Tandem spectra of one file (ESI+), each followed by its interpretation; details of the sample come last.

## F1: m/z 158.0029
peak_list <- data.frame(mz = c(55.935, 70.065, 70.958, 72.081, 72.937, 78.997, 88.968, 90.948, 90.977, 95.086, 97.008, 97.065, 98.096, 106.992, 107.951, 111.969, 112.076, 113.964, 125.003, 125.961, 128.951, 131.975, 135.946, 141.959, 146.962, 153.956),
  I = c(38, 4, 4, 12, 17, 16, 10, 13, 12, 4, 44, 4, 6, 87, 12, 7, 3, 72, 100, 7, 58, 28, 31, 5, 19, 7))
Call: Probably not a sample metabolite as such: iron adduct ion, FeC5H10O2+. This scan alone may not settle the call. Confidence 0.95. Eluted at 135 s.

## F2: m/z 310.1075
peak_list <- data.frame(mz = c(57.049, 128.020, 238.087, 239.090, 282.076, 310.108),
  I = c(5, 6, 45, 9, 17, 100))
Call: Neutral losses: C2H4 to 282.076. Fragment formulas: 282.076 C16H12NO4+, 238.087 C15H12NO2+. Ion C18H16NO4+, likely [M+H]+ of C18H15NO4; structure open. Confidence 0.77. Eluted at 143 s.
Ranked candidates for C18H15NO4 [M+H]+: ethyl 4-(1,3-dioxo-4H-isoquinolin-2-yl)benzoate, CCOC(=O)c1ccc(N2C(=O)Cc3ccccc3C2=O)cc1: 0.28; ethyl 2-(4-hydroxyphenyl)-4-oxoquinoline-1-carboxylate, CCOC(=O)n1c(-c2ccc(O)cc2)cc(=O)c2ccccc21: 0.07; CCn1c(-c2cccc(O)c2)cc(=O)c2cc(C(=O)O)ccc21: 0.04; other: 0.61

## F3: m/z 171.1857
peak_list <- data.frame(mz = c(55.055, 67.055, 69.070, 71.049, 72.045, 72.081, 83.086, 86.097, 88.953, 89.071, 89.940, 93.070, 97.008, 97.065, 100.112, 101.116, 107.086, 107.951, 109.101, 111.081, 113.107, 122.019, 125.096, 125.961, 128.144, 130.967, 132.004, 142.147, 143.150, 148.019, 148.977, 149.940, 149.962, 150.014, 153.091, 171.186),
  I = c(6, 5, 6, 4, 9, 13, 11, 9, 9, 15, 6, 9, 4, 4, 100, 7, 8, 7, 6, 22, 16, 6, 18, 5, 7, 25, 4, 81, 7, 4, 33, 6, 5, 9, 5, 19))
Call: Ion C10H23N2+, likely [M+H]+ of C10H22N2; structure open. Confidence 0.85. Eluted at 141 s.

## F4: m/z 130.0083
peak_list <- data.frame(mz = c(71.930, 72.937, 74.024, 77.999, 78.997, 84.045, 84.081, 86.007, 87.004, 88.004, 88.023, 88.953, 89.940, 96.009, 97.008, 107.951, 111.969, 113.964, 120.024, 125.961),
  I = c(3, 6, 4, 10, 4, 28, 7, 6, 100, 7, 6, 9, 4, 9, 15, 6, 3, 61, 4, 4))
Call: No formula scored well. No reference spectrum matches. Eluted at 137 s.

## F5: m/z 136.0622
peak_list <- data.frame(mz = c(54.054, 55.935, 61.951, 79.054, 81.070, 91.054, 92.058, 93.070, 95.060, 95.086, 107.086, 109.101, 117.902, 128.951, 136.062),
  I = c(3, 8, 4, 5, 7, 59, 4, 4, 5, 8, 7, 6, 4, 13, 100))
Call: Ion formula probably C5H6N5+. Eluted at 134 s.

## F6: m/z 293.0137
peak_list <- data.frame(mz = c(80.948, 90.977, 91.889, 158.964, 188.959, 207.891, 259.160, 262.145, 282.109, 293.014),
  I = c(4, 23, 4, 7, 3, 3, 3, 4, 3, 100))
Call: The ion is C9H10N4NaO2S2+. Another ion of the same compound would help confirm this. Eluted at 148 s.

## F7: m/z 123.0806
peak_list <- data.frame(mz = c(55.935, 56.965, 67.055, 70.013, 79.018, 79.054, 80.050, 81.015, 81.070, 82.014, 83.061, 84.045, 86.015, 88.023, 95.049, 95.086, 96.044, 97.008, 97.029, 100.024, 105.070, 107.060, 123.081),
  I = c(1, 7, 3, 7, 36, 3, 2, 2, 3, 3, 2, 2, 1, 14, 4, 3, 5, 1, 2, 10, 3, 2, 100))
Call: Neutral losses: C2H4 to 95.049. Main product ions: 105.070 C8H9+, 95.049 C6H7O+, 81.070 C6H9+, 79.018 C5H3O+. Ion C8H11O+, likely [M+H]+ of C8H10O; structure open. Eluted at 148 s.

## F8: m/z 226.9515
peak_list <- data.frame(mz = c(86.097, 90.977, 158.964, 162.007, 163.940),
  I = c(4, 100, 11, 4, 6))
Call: Likely inorganic or metal-containing ion. Confidence 0.80. Eluted at 133 s.

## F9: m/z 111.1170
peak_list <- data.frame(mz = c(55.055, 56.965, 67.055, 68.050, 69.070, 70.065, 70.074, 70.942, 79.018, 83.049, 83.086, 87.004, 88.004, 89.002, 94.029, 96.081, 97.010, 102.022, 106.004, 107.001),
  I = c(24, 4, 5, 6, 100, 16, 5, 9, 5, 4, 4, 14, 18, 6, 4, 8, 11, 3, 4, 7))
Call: Neutral losses: C3H6 to 69.070, C4H8 to 55.055. By mass alone: 69.070 C5H9+, 55.055 C4H7+. No formula scored well. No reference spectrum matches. Eluted at 134 s.

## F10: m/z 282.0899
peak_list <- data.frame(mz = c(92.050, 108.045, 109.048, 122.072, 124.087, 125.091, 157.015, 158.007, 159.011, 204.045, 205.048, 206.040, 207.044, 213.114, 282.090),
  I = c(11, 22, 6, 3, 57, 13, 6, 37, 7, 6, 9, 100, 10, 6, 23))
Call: By mass alone: 124.087 C6H10N3+, 108.045 C6H6NO+, 92.050 C6H6N+. No formula scored well. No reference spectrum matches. Eluted at 142 s.

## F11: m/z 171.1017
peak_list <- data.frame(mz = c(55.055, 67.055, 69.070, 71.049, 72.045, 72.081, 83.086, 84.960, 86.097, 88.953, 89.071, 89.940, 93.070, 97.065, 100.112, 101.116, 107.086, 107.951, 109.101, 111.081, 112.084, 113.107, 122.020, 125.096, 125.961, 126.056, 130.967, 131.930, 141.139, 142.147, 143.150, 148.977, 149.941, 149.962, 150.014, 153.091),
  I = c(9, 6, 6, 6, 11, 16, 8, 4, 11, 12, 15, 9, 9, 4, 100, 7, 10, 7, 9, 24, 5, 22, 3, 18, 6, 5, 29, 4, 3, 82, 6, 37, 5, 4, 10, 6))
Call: Neutral losses: CH2O2 to 125.096, C2H4O2 to 111.081, CH2O2 + H2O to 107.086. By mass alone: 125.096 C8H13O+, 113.107 C6H13N2+, 111.081 C7H11O+, 109.101 C8H13+, 107.086 C8H11+, 93.070 C7H9+, 83.086 C6H11+, 55.055 C4H7+. No formula scored well. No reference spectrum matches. Eluted at 139 s.

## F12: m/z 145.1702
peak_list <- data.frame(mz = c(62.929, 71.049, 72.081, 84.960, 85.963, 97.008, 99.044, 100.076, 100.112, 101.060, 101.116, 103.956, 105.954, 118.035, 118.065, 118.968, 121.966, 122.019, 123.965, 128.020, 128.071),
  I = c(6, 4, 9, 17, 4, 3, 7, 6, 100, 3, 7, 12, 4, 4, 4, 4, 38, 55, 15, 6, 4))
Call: Neutral losses: C2H7N to 100.112. Assigned ions: 100.112 C6H14N+, 72.081 C4H10N+. Ion C8H21N2+, likely [M+H]+ of C8H20N2; structure open. Much of the strong signal is not assigned to this ion. Eluted at 138 s.

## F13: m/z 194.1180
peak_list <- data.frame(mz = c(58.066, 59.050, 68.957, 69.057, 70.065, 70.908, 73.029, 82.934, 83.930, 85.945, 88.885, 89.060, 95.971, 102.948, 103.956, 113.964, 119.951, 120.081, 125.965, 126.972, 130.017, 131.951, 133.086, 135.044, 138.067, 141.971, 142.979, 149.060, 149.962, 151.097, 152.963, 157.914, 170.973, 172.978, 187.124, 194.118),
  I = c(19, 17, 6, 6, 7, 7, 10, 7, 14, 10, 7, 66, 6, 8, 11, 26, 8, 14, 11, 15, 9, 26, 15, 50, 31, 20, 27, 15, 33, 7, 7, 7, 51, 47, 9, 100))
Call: Neutral losses: C2H7N to 149.060, C3H9N to 135.044. Ion formula probably C11H16NO2+. This scan alone may not settle the call. Eluted at 144 s.

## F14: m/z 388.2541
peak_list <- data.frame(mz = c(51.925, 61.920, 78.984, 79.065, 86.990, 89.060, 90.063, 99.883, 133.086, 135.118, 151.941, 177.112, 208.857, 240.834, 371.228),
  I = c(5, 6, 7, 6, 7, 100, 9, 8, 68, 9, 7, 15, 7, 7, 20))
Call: Neutral losses: NH3 to 371.228. Fragment formulas: 371.228 C16H35O9+, 177.112 C8H17O4+, 135.118 C10H15+, 133.086 C6H13O3+, 89.060 C4H9O2+. Likely Octaethylene glycol, OCCOCCOCCOCCOCCOCCOCCOCCO (C16H34O9, [M+NH4]+). Likely class: Organooxygen compounds. Confidence 0.89. Eluted at 140 s.
Ranked candidates for C16H34O9 [M+NH4]+: Octaethylene glycol, OCCOCCOCCOCCOCCOCCOCCOCCO: 0.89; other: 0.11

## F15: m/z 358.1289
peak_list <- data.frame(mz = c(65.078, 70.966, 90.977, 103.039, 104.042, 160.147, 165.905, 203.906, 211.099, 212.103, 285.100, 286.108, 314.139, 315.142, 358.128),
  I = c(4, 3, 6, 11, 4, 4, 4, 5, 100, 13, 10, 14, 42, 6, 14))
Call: Neutral losses: CO2 to 314.139. Candidate ion formulas, none certain: C19H20NO6+, score 0.95. The first would be C19H19NO6 as [M+H]+. If C19H20NO6+: peaks explained: 314.139 C18H20NO4+, 286.108 C16H16NO4+. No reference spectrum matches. Eluted at 134 s.

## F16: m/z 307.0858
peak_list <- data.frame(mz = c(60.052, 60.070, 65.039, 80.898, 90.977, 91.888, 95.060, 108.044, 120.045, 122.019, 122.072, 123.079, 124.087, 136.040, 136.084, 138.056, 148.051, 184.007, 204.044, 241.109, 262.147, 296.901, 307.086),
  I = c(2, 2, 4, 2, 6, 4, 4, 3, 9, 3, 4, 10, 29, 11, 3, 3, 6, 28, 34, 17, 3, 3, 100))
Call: Fragment formulas: 241.109 C13H13N4O+, 204.044 C6H10N3O3S+, 184.007 C7H6NO3S+, 136.040 C7H6NO2+, 124.087 C6H10N3+, 120.045 C7H6NO+. Likely Cc1cc(C)nc(NS(=O)(=O)c2ccc(NC=O)cc2)n1 (C13H14N4O3S, [M+H]+). Likely class: Benzene and substituted derivatives. Confidence 0.72. Eluted at 142 s.
Ranked candidates for C13H14N4O3S [M+H]+: Cc1cc(C)nc(NS(=O)(=O)c2ccc(NC=O)cc2)n1: 0.72; other: 0.28

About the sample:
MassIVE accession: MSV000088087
